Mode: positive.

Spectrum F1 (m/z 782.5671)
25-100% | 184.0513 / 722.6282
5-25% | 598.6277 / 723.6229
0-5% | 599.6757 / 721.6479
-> Likely the lipid PC 36:4 (C44H80NO8P, [M+H]+). A better scan would help confirm this. tR 53.8 min.
Peak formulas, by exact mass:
- 598.6277 C42H80N+

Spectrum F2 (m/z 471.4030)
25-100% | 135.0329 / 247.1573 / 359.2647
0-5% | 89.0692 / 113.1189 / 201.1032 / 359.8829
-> The ion is C28H55O5+. A better scan would help confirm this. Some main peaks are unassigned, so the spectrum may be mixed. tR 54.1 min.

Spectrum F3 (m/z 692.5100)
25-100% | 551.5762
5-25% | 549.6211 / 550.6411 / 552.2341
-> Likely inorganic or metal-containing ion. tR 53.7 min.

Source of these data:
Organism: Homo sapiens
MS platform: LTQ Orbitrap Velos
Preparation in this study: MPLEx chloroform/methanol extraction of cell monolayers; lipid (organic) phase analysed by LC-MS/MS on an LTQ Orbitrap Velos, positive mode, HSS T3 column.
Material: primary human airway epithelial cells
Method: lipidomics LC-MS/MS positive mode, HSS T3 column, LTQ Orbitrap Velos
Time: 0 h
Treatment: icMERS-CoV infection
Title: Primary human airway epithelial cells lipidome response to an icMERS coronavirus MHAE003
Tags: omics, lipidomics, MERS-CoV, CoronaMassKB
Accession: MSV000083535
